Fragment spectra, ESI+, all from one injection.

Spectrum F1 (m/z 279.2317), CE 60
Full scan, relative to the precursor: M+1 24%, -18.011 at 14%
67.0551	100	C5H7+
81.0706	67	C6H9+ (loss of C12H22O2)
95.0860	57	C7H11+ (loss of C11H20O2)
149.0234	39
79.0550	35	C6H7+
55.0551	31	C4H7+
93.0705	25	C7H9+ (loss of C11H22O2)
69.0707	22	C5H9+
109.1015	19	C8H13+ (loss of C10H18O2)
91.0548	17	C7H7+ (loss of C11H24O2)
65.0394	15	C5H5+
279.2331	11	C18H31O2+ (precursor)
107.0858	9	C8H11+ (loss of C10H20O2)
57.0707	9	C4H9+
-> Tentatively the lipid FA 18:2;O (C18H32O3, [M+H-H2O]+). Confidence 0.54. RT 7.9 min.

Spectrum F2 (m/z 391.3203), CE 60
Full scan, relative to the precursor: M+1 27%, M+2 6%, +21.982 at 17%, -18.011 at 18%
123.0443	100	C7H7O2+
55.0551	42	C4H7+
391.3210	34	C25H43O3+ (precursor)
67.0550	29	C5H7+
69.0707	25	C5H9+
81.0706	22	C6H9+
95.0861	17	C7H11+
111.0446	15	C6H7O2+
83.0861	13	C6H11+
163.0757	12	C10H11O2+
79.0549	9	C6H7+
57.0706	9	C4H9+
149.0596	8	C9H9O2+
95.0496	8	C6H7O+
-> Likely formula C25H42O3 ([M+H]+, ion C25H43O3+). Confidence 0.79. RT 8.6 min.

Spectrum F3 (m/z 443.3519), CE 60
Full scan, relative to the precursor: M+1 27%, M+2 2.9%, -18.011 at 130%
105.0703	100	C8H9+
119.0857	79	C9H11+
149.0960	77	C10H13O+
91.0547	73	C7H7+
81.0705	71	C6H9+
93.0704	67	C7H9+
95.0860	63	C7H11+
107.0858	54	C8H11+
79.0548	54	C6H7+
121.1013	52	C9H13+
67.0551	51	C5H7+
55.0551	44	C4H7+
109.1015	36	C8H13+
133.1010	36	C10H13+
-> Likely formula C29H46O3 ([M+H]+, ion C29H47O3+). Confidence 0.88. RT 8.3 min.

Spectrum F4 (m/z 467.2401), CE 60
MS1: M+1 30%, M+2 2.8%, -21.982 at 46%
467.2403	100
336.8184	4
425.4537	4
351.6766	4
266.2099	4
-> Composition C26H36NaO6+; not identified further. This ion alone may not settle the call. RT 9.2 min.

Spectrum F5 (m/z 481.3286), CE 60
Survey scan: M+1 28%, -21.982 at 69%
481.3332	100	C29H46NaO4+ (precursor)
123.0441	17	C7H7O2+
55.0551	13	C4H7+
67.0548	11	C5H7+
79.0550	10	C6H7+
130.9398	9
246.0669	9
81.0707	9	C6H9+
123.9696	8
403.7297	8
314.0186	8
193.8817	8
-> Likely formula C29H46O4 ([M+Na]+, ion C29H46NaO4+). This ion alone may not settle the call. Confidence 0.83. RT 8.7 min.

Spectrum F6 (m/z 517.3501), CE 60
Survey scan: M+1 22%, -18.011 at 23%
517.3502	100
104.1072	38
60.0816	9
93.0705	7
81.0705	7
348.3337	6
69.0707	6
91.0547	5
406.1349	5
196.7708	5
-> By mass alone: 104.1072 C5H14NO+, 93.0705 C7H9+, 91.0547 C7H7+, 81.0705 C6H9+. Often a marker: 104.1072 (choline); isomers are possible. RT 6.9 min.

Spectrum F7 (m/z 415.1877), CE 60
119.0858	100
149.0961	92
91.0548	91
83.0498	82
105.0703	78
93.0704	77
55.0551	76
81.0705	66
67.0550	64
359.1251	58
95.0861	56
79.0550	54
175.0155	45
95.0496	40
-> By mass alone: 119.0858 C9H11+, 105.0703 C8H9+, 95.0861 C7H11+, 95.0496 C6H7O+, 93.0704 C7H9+, 91.0548 C7H7+, 83.0498 C5H7O+, 81.0705 C6H9+, 79.0550 C6H7+. Often a marker: 91.0548 (benzyl or tropylium); isomers are possible. The spectrum may be mixed. RT 7.2 min.

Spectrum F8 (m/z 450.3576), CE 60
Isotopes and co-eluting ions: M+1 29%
397.3094	100
105.0703	52	C8H9+
91.0547	40	C7H7+
93.0704	40	C7H9+
81.0704	40	C6H9+
95.0860	39	C7H11+
107.0858	39	C8H11+
79.0548	37	C6H7+
67.0550	31	C5H7+
119.0856	30	C9H11+
121.1015	26	C9H13+
133.1013	25	C10H13+
55.0551	23	C4H7+
145.1011	23	C11H13+
-> Composition C27H48NO4+; not identified further. Confidence 0.99. RT 9.3 min.

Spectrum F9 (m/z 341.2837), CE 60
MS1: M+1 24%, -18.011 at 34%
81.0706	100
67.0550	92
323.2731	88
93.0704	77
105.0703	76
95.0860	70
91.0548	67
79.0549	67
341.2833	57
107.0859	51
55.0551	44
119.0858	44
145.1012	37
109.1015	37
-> By mass alone: 119.0858 C9H11+, 109.1015 C8H13+, 107.0859 C8H11+, 105.0703 C8H9+, 95.0860 C7H11+, 93.0704 C7H9+, 91.0548 C7H7+, 81.0706 C6H9+, 79.0549 C6H7+. Often a marker: 91.0548 (benzyl or tropylium); isomers are possible. RT 9.1 min.

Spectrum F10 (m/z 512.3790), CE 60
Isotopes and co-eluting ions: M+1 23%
73.0291	100	C3H5O2+
89.0603	51	C4H9O2+
57.0707	40	C4H9+
133.0858	21	C6H13O3+
71.0863	12	C5H11+
85.1017	11	C6H13+
488.9546	6
81.0704	5	C6H9+
233.2564	5
133.8694	5
-> Likely formula C25H50O9 ([M+NH4]+, ion C25H54NO9+). Confidence 0.89. RT 9.5 min.
Ranked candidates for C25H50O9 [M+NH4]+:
- CCCCCCCCCCOCCOCCOCCOCCOCCOCCOCCOC=O (in silico), p=0.16
- not listed, p=0.84

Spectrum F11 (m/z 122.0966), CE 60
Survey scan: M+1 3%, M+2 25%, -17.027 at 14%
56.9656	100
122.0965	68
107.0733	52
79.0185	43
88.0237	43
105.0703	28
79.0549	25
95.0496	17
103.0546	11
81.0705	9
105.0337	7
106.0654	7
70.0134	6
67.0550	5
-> Tentative composition C8H12N+. This spectrum alone may not be enough to confirm it. Much of the strong signal is not assigned to this ion. RT 8.7 min.

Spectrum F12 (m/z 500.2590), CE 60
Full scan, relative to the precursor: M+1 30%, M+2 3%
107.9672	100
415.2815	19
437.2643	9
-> Tentative formulas, best first: C25H43NO5PS+ 0.12. RT 7.4 min.

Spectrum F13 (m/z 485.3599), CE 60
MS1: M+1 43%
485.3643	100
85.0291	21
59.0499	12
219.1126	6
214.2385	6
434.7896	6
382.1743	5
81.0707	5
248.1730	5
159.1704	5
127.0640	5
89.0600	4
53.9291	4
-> By mass alone: 89.0600 C4H9O2+, 85.0291 C4H5O2+, 81.0707 C6H9+, 59.0499 C3H7O+. Often a marker: 89.0600 (polyethylene glycol unit); isomers are possible. RT 9.4 min.

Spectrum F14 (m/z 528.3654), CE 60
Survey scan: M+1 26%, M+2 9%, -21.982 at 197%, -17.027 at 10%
528.3662	100	C30H51NNaO5+ (precursor)
87.0447	33	C4H7O2+
59.0500	30	C3H7O+
73.0292	15	C3H5O2+
397.2697	6
410.1887	5
79.0549	4	C6H7+
329.7485	4
195.9276	4
154.8086	4
117.8372	4
319.2825	3
55.9353	3
72.9914	3	C2HO3+
-> Likely formula C30H51NO5 ([M+Na]+, ion C30H51NNaO5+). This ion alone may not settle the call. Confidence 0.88. RT 7.5 min.

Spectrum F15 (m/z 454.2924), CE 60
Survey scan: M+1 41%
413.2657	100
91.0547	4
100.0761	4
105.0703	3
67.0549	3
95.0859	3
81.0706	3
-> Tentative composition C26H41NNaO4+. This ion alone may not settle the call. RT 6.5 min.

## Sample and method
Sample origin: Rattus norvegicus
Instrument: Thermo Q Exactive Orbitrap
Health: CCl4-induced liver fibrosis
Material: feces
Dose: 100 mg/kg body weight
Time: 2 weeks
Run details: sample source: Sily; treatment: 40% CCl4 + corn oil(Two times each week)
Data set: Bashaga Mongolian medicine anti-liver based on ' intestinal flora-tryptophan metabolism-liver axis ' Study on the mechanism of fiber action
